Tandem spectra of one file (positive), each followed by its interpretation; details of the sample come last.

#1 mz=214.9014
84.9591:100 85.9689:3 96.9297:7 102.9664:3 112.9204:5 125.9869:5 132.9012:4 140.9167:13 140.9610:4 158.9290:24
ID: Reads as inorganic or metal-containing ion. tR 0.7 min.

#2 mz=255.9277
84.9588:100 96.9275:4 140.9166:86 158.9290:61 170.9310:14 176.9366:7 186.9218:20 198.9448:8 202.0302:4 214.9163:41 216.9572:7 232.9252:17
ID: Reads as inorganic or metal-containing ion. tR 0.7 min.

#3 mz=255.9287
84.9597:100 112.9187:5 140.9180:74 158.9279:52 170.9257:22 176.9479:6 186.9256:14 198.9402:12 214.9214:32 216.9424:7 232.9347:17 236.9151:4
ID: Reads as inorganic or metal-containing ion. tR 0.7 min.

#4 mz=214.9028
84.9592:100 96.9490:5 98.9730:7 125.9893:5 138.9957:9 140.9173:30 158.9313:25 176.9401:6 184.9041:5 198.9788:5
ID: Reads as inorganic or metal-containing ion. tR 0.8 min.

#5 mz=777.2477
149.0597:7[C9H9O2+] 150.0622:1 163.0560:2 177.0544:6[C10H9O3+] 181.0840:4[C10H13O3+] 191.0696:4 209.0803:76[C11H13O4+] 210.0865:7 211.0909:3 227.0924:100[C11H15O5+] 228.0945:11 228.1742:1 229.0944:3 325.1055:3 371.1343:2 389.1451:2
ID: Tentative composition C33H45O21+. tR 3.6 min.

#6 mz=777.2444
149.0604:7[C9H9O2+] 163.0659:2 177.0552:6[C10H9O3+] 181.0863:4 191.0666:4 192.0676:1 195.0626:2 209.0806:72[C11H13O4+] 210.0847:5 211.0912:1 227.0906:100[C11H15O5+] 228.0947:11 229.1042:2 325.1136:1 353.1208:1 371.1417:2 389.1377:1
ID: Tentative composition C33H45O21+. tR 3.6 min.

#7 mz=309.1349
61.0302:5[C2H5O2+] 69.0310:10 73.0285:6[C3H5O2+] 81.0313:9 83.0127:3 83.0866:12[C6H11+] 85.0277:100[C4H5O2+] 86.0291:5 87.0449:5[C4H7O2+] 97.0270:13[C5H5O2+] 99.0457:4[C5H7O2+] 109.0330:5 115.0426:4 116.0424:4 127.0384:21[C6H7O3+] 145.0497:13[C6H9O4+] 146.0545:4 163.0617:7[C6H11O5+]
ID: Tentative composition C16H21O6+. A better scan would help confirm this. tR 4.3 min.

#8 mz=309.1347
61.0280:5[C2H5O2+] 69.0329:19[C4H5O+] 73.0302:4 81.0343:4 83.0874:6 85.0284:100[C4H5O2+] 86.0337:6 91.0375:7[C3H7O3+] 97.0286:15[C5H5O2+] 99.0442:5[C5H7O2+] 101.0974:10[C6H13O+] 103.0363:4 109.0356:6 115.0407:8[C5H7O3+] 127.0375:23[C6H7O3+] 139.0639:4 145.0489:18[C6H9O4+] 163.0597:5[C6H11O5+]
ID: Tentative composition C16H21O6+. A better scan would help confirm this. tR 4.3 min.

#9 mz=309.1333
69.0315:16 69.0656:5 73.0341:4 81.0338:6[C5H5O+] 83.0853:15[C6H11+] 85.0280:100[C4H5O2+] 86.0284:4 87.0434:5[C4H7O2+] 91.0368:7 97.0273:23[C5H5O2+] 99.0453:10[C5H7O2+] 101.0988:7 109.0295:12[C6H5O2+] 110.0185:5 115.0397:9[C5H7O3+] 127.0385:26[C6H7O3+] 145.0459:12 163.0563:8
ID: Ion formula C16H21O6+; adduct and structure open. A better scan would help confirm this. tR 4.3 min.

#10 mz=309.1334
61.0300:7[C2H5O2+] 69.0331:15[C4H5O+] 73.0342:9 81.0307:5 83.0876:13 85.0279:100[C4H5O2+] 86.0301:9 91.0404:6[C3H7O3+] 97.0302:12[C5H5O2+] 101.0999:6 109.0257:9 115.0360:6 116.0413:5 127.0379:31[C6H7O3+] 145.0521:18
ID: Ion formula C16H21O6+; adduct and structure open. A better scan would help confirm this. tR 4.6 min.

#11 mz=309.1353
61.0259:3 69.0346:5[C4H5O+] 81.0315:8 83.0871:13[C6H11+] 84.0831:5 85.0284:100[C4H5O2+] 86.0309:7 91.0379:8[C3H7O3+] 97.0297:19[C5H5O2+] 98.0293:3 99.0430:10[C5H7O2+] 101.0963:5[C6H13O+] 109.0265:8[C6H5O2+] 111.1231:3 127.0402:22[C6H7O3+] 145.0513:11[C6H9O4+] 163.0576:4
ID: Ion formula C16H21O6+; adduct and structure open. A better scan would help confirm this. tR 4.6 min.

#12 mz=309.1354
69.0315:13 70.0366:3 73.0299:4[C3H5O2+] 83.0846:14[C6H11+] 85.0286:100[C4H5O2+] 86.0342:4 87.0412:4 91.0428:7 97.0292:15[C5H5O2+] 99.0438:8[C5H7O2+] 101.0957:5[C6H13O+] 103.0377:6[C4H7O3+] 109.0287:11[C6H5O2+] 115.0382:13[C5H7O3+] 127.0422:9 128.0426:4 145.0493:10[C6H9O4+] 163.0545:4
ID: Tentative composition C16H21O6+. A better scan would help confirm this. tR 4.7 min.

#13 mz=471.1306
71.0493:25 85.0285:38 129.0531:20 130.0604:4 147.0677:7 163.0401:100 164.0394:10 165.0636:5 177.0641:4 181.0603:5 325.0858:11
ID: Reads as metal adduct ion. tR 6.0 min.

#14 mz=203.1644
67.0548:18[C5H7+] 79.0536:15[C6H7+] 81.0703:49[C6H9+] 83.0864:14[C6H11+] 91.0545:26[C7H7+] 93.0710:14[C7H9+] 95.0876:25 105.0701:100[C8H9+ (loss of C3H14O3)] 107.0850:27[C8H11+ (loss of C3H12O3)] 109.1027:28[C8H13+ (loss of C3H10O3)] 110.1141:8 119.0848:56[C9H11+ (loss of C2H12O3)] 121.1027:23[C9H13+ (loss of C2H10O3)] 133.1009:33[C10H13+ (loss of CH10O3)] 145.1038:10 147.1171:38 148.1199:11 161.1308:16
ID: Ion formula C11H23O3+; adduct and structure open. A better scan would help confirm this. tR 15.9 min.

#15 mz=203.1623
67.0539:41[C5H7+] 69.0705:25[C5H9+] 79.0532:39[C6H7+] 81.0702:98[C6H9+] 91.0552:45[C7H7+] 93.0696:75[C7H9+] 95.0849:95[C7H11+] 105.0704:100[C8H9+ (loss of C3H14O3)] 107.0845:70[C8H11+ (loss of C3H12O3)] 109.1000:59[C8H13+ (loss of C3H10O3)] 119.0846:77[C9H11+ (loss of C2H12O3)] 121.1010:44[C9H13+ (loss of C2H10O3)] 123.1175:19[C9H15+ (loss of C2H8O3)] 133.1011:46[C10H13+ (loss of CH10O3)] 135.1178:30[C10H15+ (loss of CH8O3)] 145.0993:18 147.1178:39 160.1233:13
ID: Ion formula C11H23O3+; adduct and structure open. A better scan would help confirm this. tR 16.2 min.

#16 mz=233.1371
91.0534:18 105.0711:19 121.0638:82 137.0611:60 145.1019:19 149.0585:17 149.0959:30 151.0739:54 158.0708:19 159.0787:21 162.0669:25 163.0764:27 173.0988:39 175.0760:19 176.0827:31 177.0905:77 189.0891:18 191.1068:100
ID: Tentative composition C11H21O5+. The call may need more than this one scan. tR 17.1 min.

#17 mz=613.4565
95.0822:19 107.0859:30[C8H11+] 109.1017:15[C8H13+] 121.1024:19[C9H13+] 123.1148:21[C9H15+] 173.1271:18[C8H17N2O2+] 259.2099:30 260.1985:18 261.2182:48 333.2463:36 335.2553:100 335.3051:32[C21H39N2O+] 336.2641:24 337.2802:35 357.3103:16[C20H41N2O3+] 489.3761:15[C34H49O2+] 595.4766:46 596.4805:31
ID: Tentative composition C37H61N2O5+. tR 22.3 min.

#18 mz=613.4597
109.1003:29[C8H13+] 110.1022:22 121.1058:28 123.1158:34[C9H15+] 149.1271:27[C6H17N2O2+] 241.1967:26[C18H25+] 259.1929:29 261.2172:37[C13H29N2O3+] 263.2409:26 333.2409:44 335.2489:100[C23H31N2+] 336.2568:30 337.2685:50[C16H37N2O5+] 375.2989:24[C23H39N2O2+] 387.2811:22[C20H39N2O5+] 415.2758:22 595.4536:69 596.4893:23
ID: Tentative composition C37H61N2O5+. A better scan would help confirm this. tR 23.4 min.

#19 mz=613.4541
67.0544:21[C5H7+] 69.0665:28 110.1088:21 123.1161:35[C9H15+] 133.0987:23[C5H13N2O2+] 161.1287:31[C7H17N2O2+] 173.1359:33 187.1383:20 259.2094:30 261.2178:35[C13H29N2O3+] 333.2397:23 335.2604:100 336.2582:27 337.2728:42 529.4250:23[C34H57O4+ (loss of C3H4N2O)] 545.4024:22 595.4833:34 596.4573:23
ID: Tentative composition C37H61N2O5+. A better scan would help confirm this. tR 23.4 min.

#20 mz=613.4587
95.0881:64 109.0993:72[C8H13+] 147.1193:54 149.1439:40 187.1435:44[C9H19N2O2+] 259.2050:88[C18H27O+] 261.2208:82[C18H29O+] 263.2281:57 316.2674:48 333.2488:65 335.2627:100 336.2565:67 337.2899:75[C25H37+] 489.3594:37[C30H49O5+] 503.3698:51[C31H51O5+] 521.4346:54 595.4581:98 596.4610:72
ID: Tentative composition C37H61N2O5+. tR 23.4 min.

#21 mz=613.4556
81.0713:26[C6H9+] 95.0850:18[C7H11+] 145.1123:18 149.1321:23[C11H17+] 241.1848:34 259.2071:25[C18H27O+] 261.2229:35[C18H29O+] 333.2454:35 335.2604:100 336.2552:28[C20H34NO3+] 337.2718:51 349.2527:21[C25H33O+] 503.3479:24 503.3932:24 529.3784:20[C35H49N2O2+ (loss of C2H12O3)] 539.4423:24 595.4716:46 596.4764:26
ID: Tentative composition C37H61N2O5+. A better scan would help confirm this. tR 23.5 min.

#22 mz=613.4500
81.0702:36[C6H9+] 95.0860:46[C7H11+] 109.1031:28 135.1129:34[C5H15N2O2+] 161.1311:33[C12H17+] 173.1269:26[C8H17N2O2+] 199.1732:34 259.2029:51 261.2251:31 333.2357:55 334.2335:29[C20H32NO3+] 335.2590:100[C21H35O3+] 336.2592:36 337.2698:59 338.2748:27 489.3765:34[C34H49O2+] 521.4351:26 595.4929:36
ID: Tentative composition C37H61N2O5+. A better scan would help confirm this. tR 23.5 min.

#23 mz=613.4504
67.0666:20 96.0803:14[C6H10N+] 109.1024:17[C8H13+] 123.1198:15 161.1434:17 259.2057:23[C18H27O+] 261.2246:26 316.2422:15 333.2387:23 335.2527:100[C16H35N2O5+] 336.2523:18[C20H34NO3+] 337.2745:43[C21H37O3+] 351.2811:19 397.3538:14 503.3758:15[C31H51O5+] 517.4266:17[C33H57O4+ (loss of C4H4N2O)] 595.4767:42 596.4633:36
ID: Tentative composition C37H61N2O5+. A better scan would help confirm this. tR 23.5 min.

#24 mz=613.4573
95.0827:18 109.0994:39[C8H13+] 135.1141:18[C5H15N2O2+] 137.1299:19 147.1165:19[C11H15+] 175.1482:18[C13H19+] 259.2022:27[C13H27N2O3+] 261.2299:46 263.2370:19[C18H31O+] 333.2551:25 335.2531:100[C16H35N2O5+] 336.2598:23 337.2702:33 463.3418:20[C28H47O5+] 521.4296:19 531.4138:18 595.4584:66 596.4750:38
ID: Tentative composition C37H61N2O5+. A better scan would help confirm this. tR 23.5 min.

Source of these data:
Organism: Eremophila calcicola
Acquired on: micrOTOF-Q II
Sample: setting: eremean; material: leaf extract; phylogenetic clade: h14
Dataset: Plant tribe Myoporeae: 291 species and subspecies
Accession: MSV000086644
